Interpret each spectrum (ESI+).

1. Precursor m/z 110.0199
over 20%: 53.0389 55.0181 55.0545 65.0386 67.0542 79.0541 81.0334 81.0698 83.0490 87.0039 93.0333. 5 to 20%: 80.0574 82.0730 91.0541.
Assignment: By mass alone: 65.0386 C5H5+, 55.0181 C3H3O+. tR 2.7 min.

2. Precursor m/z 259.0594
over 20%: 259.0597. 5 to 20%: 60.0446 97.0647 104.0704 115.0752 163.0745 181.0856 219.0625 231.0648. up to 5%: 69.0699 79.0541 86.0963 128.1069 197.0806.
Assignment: Mass differences fit CO to 231.0648. By mass alone: 115.0752 C6H11O2+, 104.0704 C4H10NO2+, 97.0647 C6H9O+, 79.0541 C6H7+, 69.0699 C5H9+, 60.0446 C2H6NO+. tR 2.6 min.

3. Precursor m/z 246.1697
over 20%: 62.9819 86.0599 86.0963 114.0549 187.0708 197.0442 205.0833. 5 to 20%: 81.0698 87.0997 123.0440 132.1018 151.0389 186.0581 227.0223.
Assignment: The ion is C12H24NO4+. tR 2.6 min.

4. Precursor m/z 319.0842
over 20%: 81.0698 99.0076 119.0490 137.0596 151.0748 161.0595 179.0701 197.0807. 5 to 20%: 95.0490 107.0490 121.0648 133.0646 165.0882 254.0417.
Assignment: Tentative composition C13H19O7S+. Another ion of the same compound would help confirm this. tR 2.7 min.
Peak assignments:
  m/z 197.0807 C10H13O4+
  m/z 179.0701 C10H11O3+
  m/z 161.0595 C10H9O2+
  m/z 151.0748 C9H11O2+
  m/z 137.0596 C8H9O2+
  m/z 133.0646 C9H9O+
  m/z 121.0648 C8H9O+
  m/z 119.0490 C8H7O+
  m/z 107.0490 C7H7O+
  m/z 99.0076 C4H3O3+
  m/z 95.0490 C6H7O+
  m/z 81.0698 C6H9+

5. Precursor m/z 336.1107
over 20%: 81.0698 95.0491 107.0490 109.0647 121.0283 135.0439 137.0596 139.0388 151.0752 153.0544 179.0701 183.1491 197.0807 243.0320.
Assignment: Reads as calcium adduct ion (CaC15H22NO5+). tR 2.6 min.

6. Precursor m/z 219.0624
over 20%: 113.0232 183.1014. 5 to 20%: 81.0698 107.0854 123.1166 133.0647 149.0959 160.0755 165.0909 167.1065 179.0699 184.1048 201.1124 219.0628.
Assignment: Ion C10H12NaO4+, likely [M+Na]+ of C10H12O4; structure open. Much of the strong signal is not assigned to this ion. tR 2.6 min.

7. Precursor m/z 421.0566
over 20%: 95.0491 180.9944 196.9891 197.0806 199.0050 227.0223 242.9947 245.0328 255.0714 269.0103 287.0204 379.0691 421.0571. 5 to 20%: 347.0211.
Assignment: By mass alone: 95.0491 C6H7O+. tR 2.6 min.

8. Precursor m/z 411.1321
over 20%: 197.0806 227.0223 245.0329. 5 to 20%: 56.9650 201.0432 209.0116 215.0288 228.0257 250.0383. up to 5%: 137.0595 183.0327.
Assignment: Candidate ion formulas, none certain: C17H23N4O6S+ 0.37. tR 2.6 min.

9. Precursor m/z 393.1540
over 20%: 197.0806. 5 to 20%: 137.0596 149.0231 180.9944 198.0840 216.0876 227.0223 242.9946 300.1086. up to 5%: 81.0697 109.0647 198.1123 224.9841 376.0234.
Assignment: Tentative composition C20H25O8+. tR 2.6 min.
Peak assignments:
  m/z 197.0806 C10H13O4+
  m/z 149.0231 C8H5O3+
  m/z 137.0596 C8H9O2+
  m/z 109.0647 C7H9O+

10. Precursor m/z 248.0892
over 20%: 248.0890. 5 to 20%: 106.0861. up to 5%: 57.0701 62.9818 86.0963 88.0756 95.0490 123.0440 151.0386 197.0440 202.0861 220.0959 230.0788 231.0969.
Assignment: Tentative composition C11H15NNaO4+. tR 2.7 min.
Peak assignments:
  m/z 248.0890 C11H15NNaO4+ precursor
  m/z 230.0788 C11H13NNaO3+
  m/z 151.0386 C8H7O3+
  m/z 123.0440 C7H7O2+
  m/z 106.0861 C4H12NO2+
  m/z 95.0490 C6H7O+
  m/z 88.0756 C4H10NO+
  m/z 86.0963 C5H12N+
  m/z 57.0701 C4H9+

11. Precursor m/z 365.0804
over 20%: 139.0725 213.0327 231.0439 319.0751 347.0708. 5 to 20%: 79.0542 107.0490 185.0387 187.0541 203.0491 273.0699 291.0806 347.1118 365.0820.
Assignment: Candidate ion formulas, none certain: C21H14FO5+ 0.19. Mass differences fit H2O to 347.0708, CH2O2 to 319.0751, C2H2O3 to 291.0806. By mass alone: 107.0490 C7H7O+, 79.0542 C6H7+. tR 2.6 min.

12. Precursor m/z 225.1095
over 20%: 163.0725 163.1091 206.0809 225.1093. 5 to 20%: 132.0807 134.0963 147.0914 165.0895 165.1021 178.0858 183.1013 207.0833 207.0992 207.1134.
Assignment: Ion C10H18NaO4+, likely [M+Na]+ of C10H18O4; structure open. tR 2.6 min.

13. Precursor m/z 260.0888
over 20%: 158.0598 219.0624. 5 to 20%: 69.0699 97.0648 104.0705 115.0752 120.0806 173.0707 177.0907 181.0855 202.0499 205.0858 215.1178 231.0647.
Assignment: Tentative composition C12H15NNaO4+. This scan alone may not settle the call. tR 2.7 min.
Candidates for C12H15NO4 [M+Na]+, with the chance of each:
  Ethopabate, CCOc1cc(NC(C)=O)ccc1C(=O)OC (0.18)
  something else (0.82)
Peak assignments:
  m/z 219.0624 C10H12NaO4+
  m/z 205.0858 C12H13O3+
  m/z 181.0855 C10H13O3+
  m/z 177.0907 C11H13O2+
  m/z 158.0598 C10H8NO+
  m/z 120.0806 C8H10N+
  m/z 115.0752 C6H11O2+
  m/z 104.0705 C4H10NO2+
  m/z 97.0648 C6H9O+
  m/z 69.0699 C5H9+

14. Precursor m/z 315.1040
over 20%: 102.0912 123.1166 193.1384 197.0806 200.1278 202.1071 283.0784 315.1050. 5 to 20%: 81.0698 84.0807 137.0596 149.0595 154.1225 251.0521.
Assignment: Mass differences fit CH4O to 283.0784. By mass alone: 137.0596 C8H9O2+, 102.0912 C5H12NO+, 84.0807 C5H10N+, 81.0698 C6H9+. tR 2.6 min.

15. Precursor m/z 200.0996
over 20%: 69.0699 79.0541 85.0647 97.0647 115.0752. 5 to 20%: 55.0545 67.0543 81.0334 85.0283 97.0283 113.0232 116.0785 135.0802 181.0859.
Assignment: Ion C10H15O4+, likely [M+H]+ of C10H14O4; structure open. What was isolated is the M+1 isotope of that ion. tR 2.7 min.

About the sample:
Sample origin: Alternaria
Mass spectrometer: Q Exactive
Study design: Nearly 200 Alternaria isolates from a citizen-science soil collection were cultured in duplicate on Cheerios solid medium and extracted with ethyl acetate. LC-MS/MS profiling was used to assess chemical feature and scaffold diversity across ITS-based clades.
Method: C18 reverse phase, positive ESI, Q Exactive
Material: fungal culture extract
Extract: ethyl acetate
Time: 3 weeks
Data set: Chemical and Genetic Fungal Diversity
